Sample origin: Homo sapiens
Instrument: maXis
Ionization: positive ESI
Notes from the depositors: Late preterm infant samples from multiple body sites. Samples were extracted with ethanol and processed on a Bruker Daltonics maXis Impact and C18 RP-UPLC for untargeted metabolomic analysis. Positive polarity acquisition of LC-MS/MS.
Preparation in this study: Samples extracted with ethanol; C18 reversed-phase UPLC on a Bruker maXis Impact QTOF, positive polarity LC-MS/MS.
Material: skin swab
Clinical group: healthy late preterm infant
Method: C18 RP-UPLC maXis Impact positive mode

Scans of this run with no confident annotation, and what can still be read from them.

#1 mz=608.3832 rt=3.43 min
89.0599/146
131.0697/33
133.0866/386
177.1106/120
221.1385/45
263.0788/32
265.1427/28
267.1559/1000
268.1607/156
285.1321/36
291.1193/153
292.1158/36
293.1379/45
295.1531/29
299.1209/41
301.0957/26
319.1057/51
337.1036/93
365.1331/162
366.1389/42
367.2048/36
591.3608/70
Tentative composition C26H58NO14+. Some main peaks are unassigned, so the spectrum may be mixed.

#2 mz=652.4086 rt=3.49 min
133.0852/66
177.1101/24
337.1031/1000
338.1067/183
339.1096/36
Tentative composition C28H62NO15+. This scan alone may not settle the call.

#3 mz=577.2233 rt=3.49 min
167.0719/20 C9H11O3+
233.0774/26 C11H14NaO4+
261.0424/23 C13H9O6+
261.1078/95 C13H18NaO4+
263.1264/38
265.1387/152 C13H22NaO4+
266.1411/23
267.1563/389 C13H24NaO4+
268.1562/37
291.1116/26
307.1497/35
319.1093/19
337.1027/434 C18H18NaO5+
338.1046/85
365.1336/252 C20H22NaO5+
366.1411/23
445.1824/17
479.1532/16
541.1674/16
575.2050/24
577.2227/1000 C27H38NaO12+ (precursor)
[M+Na]+ of C27H38O12; a weak lead is Ssioriside, COc1cc(CC(CO)C(COC2OCC(O)C(O)C2O)Cc2cc(OC)c(O)c(OC)c2)cc(OC)c1O or something close to it. This ion alone may not settle the call.

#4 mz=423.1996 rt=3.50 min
107.0530/23
121.0666/20
145.0654/38
161.0580/83
163.0723/73
167.0694/1000 C9H11O3+
168.0725/106
173.0962/20
175.0736/29
180.9877/25
181.0828/62
187.0739/29
193.0846/119 C11H13O3+
194.0888/24
201.0865/35
207.0980/25
217.0834/22
219.1021/36
233.1146/73
421.2304/36
423.2015/33 C22H31O8+ (precursor)
Tentatively 5,5'-Dimethoxysecoisolariciresinol, COc1cc(CC(CO)C(CO)Cc2cc(OC)c(O)c(OC)c2)cc(OC)c1O (C22H30O8, [M+H]+). This scan alone may not settle the call.
Structure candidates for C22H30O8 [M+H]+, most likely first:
  5,5'-Dimethoxysecoisolariciresinol, COc1cc(CC(CO)C(CO)Cc2cc(OC)c(O)c(OC)c2)cc(OC)c1O (0.52)
  COc1cc(CC(O)C(O)CC(O)CCc2cc(OC)c(O)c(OC)c2)ccc1O (0.03)
  not listed (0.45)

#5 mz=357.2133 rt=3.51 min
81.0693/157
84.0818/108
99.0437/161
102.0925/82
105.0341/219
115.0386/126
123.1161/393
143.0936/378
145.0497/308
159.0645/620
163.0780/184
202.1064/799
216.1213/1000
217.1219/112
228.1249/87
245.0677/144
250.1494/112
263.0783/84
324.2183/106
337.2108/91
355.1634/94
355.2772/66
Probably not a sample metabolite as such: magnesium adduct ion, MgC17H34N2O2Cl+.

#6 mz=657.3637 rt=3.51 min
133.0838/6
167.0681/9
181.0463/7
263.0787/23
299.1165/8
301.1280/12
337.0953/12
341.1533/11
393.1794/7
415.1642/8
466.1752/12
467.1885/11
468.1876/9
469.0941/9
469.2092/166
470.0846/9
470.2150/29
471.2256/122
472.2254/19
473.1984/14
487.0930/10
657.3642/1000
Tentative composition C28H58NaO15+. This ion alone may not settle the call.

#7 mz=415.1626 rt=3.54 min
145.0637/29
167.0692/38
173.0604/52 C11H9O2+
189.0422/27
205.0861/39
209.0484/41
217.0838/39
227.0585/255
228.0599/35
245.0686/891 C10H13O7+
246.0708/79
247.0728/23
263.0791/1000 C10H15O8+
264.0812/91
265.0873/21
281.0893/72 C10H17O9+
415.1612/73 C19H27O10+ (precursor)
Tentative composition C19H27O10+. Possibly formed in the source.

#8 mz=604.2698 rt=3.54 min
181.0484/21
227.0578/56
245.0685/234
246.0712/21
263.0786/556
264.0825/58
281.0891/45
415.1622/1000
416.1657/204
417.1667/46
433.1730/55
C30H39N5NaO7+; most likely C30H39N5O7 as [M+Na]+. No structure assigned. This ion alone may not settle the call.

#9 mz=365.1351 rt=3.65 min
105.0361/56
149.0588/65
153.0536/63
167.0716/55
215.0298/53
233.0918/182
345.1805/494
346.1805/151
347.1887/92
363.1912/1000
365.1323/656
Tentative composition C20H22NaO5+. This scan alone may not settle the call. Some main peaks are unassigned, so the spectrum may be mixed.

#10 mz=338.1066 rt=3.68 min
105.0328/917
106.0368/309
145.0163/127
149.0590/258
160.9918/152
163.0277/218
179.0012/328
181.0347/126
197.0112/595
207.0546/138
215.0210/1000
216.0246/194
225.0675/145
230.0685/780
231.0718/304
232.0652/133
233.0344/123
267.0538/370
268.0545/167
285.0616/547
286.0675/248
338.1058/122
Tentative composition C18H18NaO5+. The selected precursor is its M+1 isotope peak.

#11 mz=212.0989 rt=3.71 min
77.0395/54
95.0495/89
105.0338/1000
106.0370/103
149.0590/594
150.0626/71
Tentatively 2-(2-Hydroxyethoxy)ethyl benzoate, O=C(OCCOCCO)c1ccccc1 (C11H14O4, [M+H]+). The selected precursor is its M+1 isotope peak.

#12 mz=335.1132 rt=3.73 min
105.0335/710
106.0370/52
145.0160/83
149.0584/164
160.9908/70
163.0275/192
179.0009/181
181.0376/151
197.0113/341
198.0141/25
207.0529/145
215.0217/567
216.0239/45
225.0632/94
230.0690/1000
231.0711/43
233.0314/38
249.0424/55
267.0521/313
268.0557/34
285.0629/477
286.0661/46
Reads as metal adduct ion.

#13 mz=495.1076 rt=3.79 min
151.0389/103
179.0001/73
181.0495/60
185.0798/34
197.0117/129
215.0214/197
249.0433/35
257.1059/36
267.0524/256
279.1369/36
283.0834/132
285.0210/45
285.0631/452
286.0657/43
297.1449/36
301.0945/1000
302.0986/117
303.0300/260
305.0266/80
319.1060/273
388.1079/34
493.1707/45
Formula candidates: C21H23N2O10S+ (97% of fragment height). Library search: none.

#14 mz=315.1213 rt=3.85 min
105.0335/293 C7H5O+ benzoyl
149.0590/1000 C9H9O2+ (*CCOC(=O)c1ccccc1)
150.0628/103
156.0757/53
158.0073/22
215.0202/22
Likely Diethylene glycol dibenzoate, O=C(OCCOCCOC(=O)c1ccccc1)c1ccccc1 (C18H18O5, [M+H]+). This scan alone may not settle the call.
Structure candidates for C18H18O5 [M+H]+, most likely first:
  Diethylene glycol dibenzoate, O=C(OCCOCCOC(=O)c1ccccc1)c1ccccc1 (0.80)
  not listed (0.20)

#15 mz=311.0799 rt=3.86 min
92.0497/166 C6H6N+ (*c1ccc(N)cc1)
105.0334/36
108.0442/351 C6H6NO+
109.0463/25
110.0599/38
125.0590/22
127.0496/36
141.0528/36
149.0592/76 C9H9O2+
154.0609/99 C6H8N3O2+ (*Nc1cc(OC)nc(OC)n1)
155.0676/77
156.0110/365 C6H6NO2S+ (*S(=O)(=O)c1ccc(N)cc1)
156.0762/1000 C6H10N3O2+ (*Nc1cc(OC)nc(OC)n1)
157.0141/24
157.0796/64
173.0577/75 C6H9N2O4+
218.0220/87
230.0796/48
245.1021/122 C12H13N4O2+
311.0793/199 C12H15N4O4S+ (precursor)
Likely Sulfadimethoxine, COc1cc(NS(=O)(=O)c2ccc(N)cc2)nc(OC)n1 (C12H14N4O4S, [M+H]+). Likely class: Benzene and substituted derivatives.
Structure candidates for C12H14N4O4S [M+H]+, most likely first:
  Sulfadimethoxine, COc1cc(NS(=O)(=O)c2ccc(N)cc2)nc(OC)n1 (0.79)
  sulphamoprine, COc1cc(OC)nc(NS(=O)(=O)c2ccc(N)cc2)n1 (0.09)
  Sulfadoxine, COc1ncnc(NS(=O)(=O)c2ccc(N)cc2)c1OC (0.05)
  not listed (0.07)

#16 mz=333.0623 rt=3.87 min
105.0338/307 C7H5O+
149.0592/1000
150.0625/101
179.0003/23
197.0103/71 C4H6N4NaO2S+
215.0222/154
230.0685/27
267.0556/25
285.0599/21
331.2077/65
333.0615/57 C12H14N4NaO4S+ (precursor)
Likely Sulfadimethoxine, COc1cc(NS(=O)(=O)c2ccc(N)cc2)nc(OC)n1 (C12H14N4O4S, [M+Na]+). Likely class: Benzene and substituted derivatives. This ion alone may not settle the call.

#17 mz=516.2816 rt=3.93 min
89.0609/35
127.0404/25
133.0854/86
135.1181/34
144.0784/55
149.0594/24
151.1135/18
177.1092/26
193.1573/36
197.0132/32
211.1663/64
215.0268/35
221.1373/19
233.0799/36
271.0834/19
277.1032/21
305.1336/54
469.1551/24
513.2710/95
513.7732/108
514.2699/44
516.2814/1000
Small ions: 135.1181 C10H15+, 89.0609 C4H9O2+. No confident formula. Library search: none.

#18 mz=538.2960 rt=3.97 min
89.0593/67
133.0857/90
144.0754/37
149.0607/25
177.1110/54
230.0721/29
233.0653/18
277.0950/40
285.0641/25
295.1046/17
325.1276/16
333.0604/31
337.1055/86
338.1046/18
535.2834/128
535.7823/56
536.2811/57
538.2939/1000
Tentative composition C26H45NNaO9+. This ion alone may not settle the call.

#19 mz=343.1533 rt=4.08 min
105.0334/1000 C7H5O+
106.0335/88
149.0595/60 C9H9O2+
149.0953/75 C10H13O+
163.0747/924 C10H11O2+
164.0786/102
181.0466/68
197.0096/39
Tentatively Di(propylene glycol) dibenzoate, CC(COCC(C)OC(=O)c1ccccc1)OC(=O)c1ccccc1 (C20H22O5, [M+H]+). Likely class: Benzene and substituted derivatives.
Structure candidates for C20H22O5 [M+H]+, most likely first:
  Di(propylene glycol) dibenzoate, CC(COCC(C)OC(=O)c1ccccc1)OC(=O)c1ccccc1 (0.60)
  2-(2-benzoyloxypropoxy)propyl benzoate, CC(COC(=O)c1ccccc1)OCC(C)OC(=O)c1ccccc1 (0.11)
  3-(3-benzoyloxypropoxy)propyl benzoate, O=C(OCCCOCCCOC(=O)c1ccccc1)c1ccccc1 (0.10)
  2-(1-benzoyloxypropan-2-yloxy)propyl benzoate, CC(COC(=O)c1ccccc1)OC(C)COC(=O)c1ccccc1 (0.09)
  not listed (0.10)

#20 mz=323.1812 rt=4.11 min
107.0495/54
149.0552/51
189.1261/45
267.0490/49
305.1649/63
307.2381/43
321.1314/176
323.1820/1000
The ion is C16H28NaO5+. This scan alone may not settle the call.

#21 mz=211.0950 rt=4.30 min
77.0391/35
95.0489/103 C6H7O+
105.0334/1000 C7H5O+ benzoyl
106.0374/96
149.0589/525 C9H9O2+ (*CCOC(=O)c1ccccc1)
150.0644/28
203.0953/23
Likely 2-(2-Hydroxyethoxy)ethyl benzoate, O=C(OCCOCCO)c1ccccc1 (C11H14O4, [M+H]+).
Structure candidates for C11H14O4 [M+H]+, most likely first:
  2-(2-Hydroxyethoxy)ethyl benzoate, O=C(OCCOCCO)c1ccccc1 (0.75)
  not listed (0.25)

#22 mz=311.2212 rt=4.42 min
95.0891/42
105.0334/469 C7H5O+
125.0593/53 C7H9O2+
125.0942/56
149.0591/1000 C9H9O2+
179.0010/50
197.0091/45
215.0214/145
309.2108/41
C18H31O4+; most likely C18H30O4 as [M+H]+. No structure assigned.
